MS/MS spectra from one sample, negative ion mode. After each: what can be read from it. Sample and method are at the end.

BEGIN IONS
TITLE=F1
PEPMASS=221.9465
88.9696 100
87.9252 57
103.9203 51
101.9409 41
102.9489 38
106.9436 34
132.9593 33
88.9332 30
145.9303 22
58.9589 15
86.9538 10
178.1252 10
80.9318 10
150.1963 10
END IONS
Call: Reads as inorganic or metal-containing ion. Retention 7.2 min. Collision energy 60.

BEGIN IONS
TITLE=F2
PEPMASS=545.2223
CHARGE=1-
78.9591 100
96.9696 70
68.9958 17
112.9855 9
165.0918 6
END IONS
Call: Ion formula probably C23H38NaO13-. Another ion of the same compound would help confirm this. Much of the strong signal is not assigned to this ion. The spectrum may be mixed. Retention 7.2 min. Collision energy 60.

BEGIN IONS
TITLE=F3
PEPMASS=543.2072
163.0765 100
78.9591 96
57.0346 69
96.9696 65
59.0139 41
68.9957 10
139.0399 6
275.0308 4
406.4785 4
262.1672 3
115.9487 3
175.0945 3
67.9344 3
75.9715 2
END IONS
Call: By mass alone: 139.0399 C7H7O3-, 59.0139 C2H3O2-, 57.0346 C3H5O-. Retention 7.2 min. Collision energy 60.

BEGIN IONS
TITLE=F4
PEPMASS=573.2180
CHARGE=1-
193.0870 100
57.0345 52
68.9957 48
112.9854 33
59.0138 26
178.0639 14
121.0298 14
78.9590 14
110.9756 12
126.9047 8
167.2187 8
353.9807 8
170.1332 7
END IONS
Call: By mass alone: 59.0138 C2H3O2-, 57.0345 C3H5O-. Retention 7.2 min. Collision energy 60.

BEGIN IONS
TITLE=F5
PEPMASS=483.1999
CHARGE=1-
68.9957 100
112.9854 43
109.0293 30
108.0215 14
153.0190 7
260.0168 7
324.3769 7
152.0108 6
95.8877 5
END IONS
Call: Ion formula probably C21H36ClO10-. Another ion of the same compound would help confirm this. Much of the strong signal is not assigned to this ion. Retention 7.3 min. Collision energy 60.

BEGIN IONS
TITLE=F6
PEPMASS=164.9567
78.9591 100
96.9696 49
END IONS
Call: Tentatively dihydroxymethyl dihydrogen phosphate, O=P(O)(O)OC(O)O (CH5O6P, [M+Na-2H]-). Another ion of the same compound would help confirm this. Retention 7.1 min. Collision energy 60.
Peak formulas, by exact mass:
78.9591 = O3P- loss of CH3NaO3
96.9696 = H2O4P- loss of CHNaO2

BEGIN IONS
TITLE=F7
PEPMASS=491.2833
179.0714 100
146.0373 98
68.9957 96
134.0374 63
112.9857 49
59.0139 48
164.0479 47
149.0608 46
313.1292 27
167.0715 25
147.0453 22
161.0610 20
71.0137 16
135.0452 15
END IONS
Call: Ion formula probably C22H44NaO10-. Another ion of the same compound would help confirm this. The spectrum may be mixed. Retention 7.1 min. Collision energy 60.
Peak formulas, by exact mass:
59.0139 = C2H3O2-
68.9957 = CH2NaO2-
71.0137 = C3H3O2-
112.9857 = C2H2NaO4-
134.0374 = C8H6O2-•
135.0452 = C8H7O2-
146.0373 = C9H6O2-•
147.0453 = C9H7O2-
149.0608 = C9H9O2-
161.0610 = C10H9O2-
164.0479 = C9H8O3-•
167.0715 = C9H11O3-
179.0714 = C10H11O3-

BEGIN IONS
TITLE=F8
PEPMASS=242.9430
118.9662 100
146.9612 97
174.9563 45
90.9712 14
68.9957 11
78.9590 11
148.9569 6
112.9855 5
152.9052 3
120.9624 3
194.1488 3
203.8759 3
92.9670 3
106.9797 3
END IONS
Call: Reads as inorganic or metal-containing ion. Retention 7.1 min. Collision energy 60.

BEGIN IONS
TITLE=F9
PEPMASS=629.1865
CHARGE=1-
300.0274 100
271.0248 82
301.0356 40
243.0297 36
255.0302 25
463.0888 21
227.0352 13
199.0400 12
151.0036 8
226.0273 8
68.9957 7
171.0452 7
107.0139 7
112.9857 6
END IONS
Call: Tentatively Cypellogin A, CC(C)(O)C1CC=C(C(=O)OCC2OC(Oc3c(-c4ccc(O)c(O)c4)oc4cc(O)cc(O)c4c3=O)C(O)C(O)C2O)CC1 or a related isomer (C31H34O14, [M-H]-). Likely class: Flavonoids. Retention 7.2 min. Collision energy 60.
Peak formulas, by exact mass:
171.0452 = C11H7O2-
199.0400 = C12H7O3-
227.0352 = C13H7O4-
243.0297 = C13H7O5-
300.0274 = C15H8O7-•
301.0356 = C15H9O7-
463.0888 = C21H19O12- loss of C10H14O2
Possible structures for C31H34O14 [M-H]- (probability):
Cypellogin A, CC(C)(O)C1CC=C(C(=O)OCC2OC(Oc3c(-c4ccc(O)c(O)c4)oc4cc(O)cc(O)c4c3=O)C(O)C(O)C2O)CC1 (0.62)
none of these (0.38)

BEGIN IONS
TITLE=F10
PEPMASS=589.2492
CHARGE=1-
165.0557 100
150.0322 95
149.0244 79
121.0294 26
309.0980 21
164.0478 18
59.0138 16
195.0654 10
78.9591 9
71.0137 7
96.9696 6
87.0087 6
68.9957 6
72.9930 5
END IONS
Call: Ion formula probably C27H41O14-. Retention 7.2 min. Collision energy 60.
Peak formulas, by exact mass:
59.0138 = C2H3O2-
71.0137 = C3H3O2-
72.9930 = C2HO3-
87.0087 = C3H3O3-
121.0294 = C7H5O2-
149.0244 = C8H5O3-
150.0322 = C8H6O3-•
164.0478 = C9H8O3-•
165.0557 = C9H9O3-
195.0654 = C10H11O4-
309.0980 = C15H17O7-

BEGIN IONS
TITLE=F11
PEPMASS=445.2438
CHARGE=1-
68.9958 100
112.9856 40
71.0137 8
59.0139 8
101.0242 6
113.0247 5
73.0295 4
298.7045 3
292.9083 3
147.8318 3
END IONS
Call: By mass alone: 101.0242 C4H5O3-, 71.0137 C3H3O2-, 59.0139 C2H3O2-. Retention 7.1 min. Collision energy 60.

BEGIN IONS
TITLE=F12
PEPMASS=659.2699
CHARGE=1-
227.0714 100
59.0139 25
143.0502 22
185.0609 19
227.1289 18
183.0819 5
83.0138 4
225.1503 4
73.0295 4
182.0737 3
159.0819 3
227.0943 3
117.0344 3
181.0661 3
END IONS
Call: Ion C34H43O13-, likely [M-H]- of C34H44O13; structure open. Retention 7.1 min. Collision energy 60.
Peak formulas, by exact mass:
59.0139 = C2H3O2-
83.0138 = C4H3O2-
143.0502 = C10H7O-
183.0819 = C13H11O-
185.0609 = C12H9O2-
225.1503 = C13H21O3-
227.0714 = C14H11O3-
227.1289 = C12H19O4-

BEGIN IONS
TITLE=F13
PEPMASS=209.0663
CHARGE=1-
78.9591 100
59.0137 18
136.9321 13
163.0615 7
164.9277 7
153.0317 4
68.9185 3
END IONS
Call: Ion formula probably C7H13O7-. Much of the strong signal is not assigned to this ion. Retention 7.3 min. Collision energy 60.

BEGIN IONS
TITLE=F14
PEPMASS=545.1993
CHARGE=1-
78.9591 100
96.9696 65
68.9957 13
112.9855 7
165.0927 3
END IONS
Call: Composition C26H34NaO11-; not identified further. Another ion of the same compound would help confirm this. Much of the strong signal is not assigned to this ion. Retention 7.3 min. Collision energy 60.

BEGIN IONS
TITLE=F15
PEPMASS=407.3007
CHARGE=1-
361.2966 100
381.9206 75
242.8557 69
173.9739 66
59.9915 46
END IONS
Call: Ion formula probably C21H43O7-. Much of the strong signal is not assigned to this ion. Retention 7.3 min. Collision energy 60.

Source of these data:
MS platform: Thermo Q Exactive Orbitrap
Study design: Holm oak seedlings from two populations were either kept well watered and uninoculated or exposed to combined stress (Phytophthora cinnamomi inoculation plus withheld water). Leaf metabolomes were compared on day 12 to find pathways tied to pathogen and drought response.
Run type: pooled QC
Method: negative mode
Run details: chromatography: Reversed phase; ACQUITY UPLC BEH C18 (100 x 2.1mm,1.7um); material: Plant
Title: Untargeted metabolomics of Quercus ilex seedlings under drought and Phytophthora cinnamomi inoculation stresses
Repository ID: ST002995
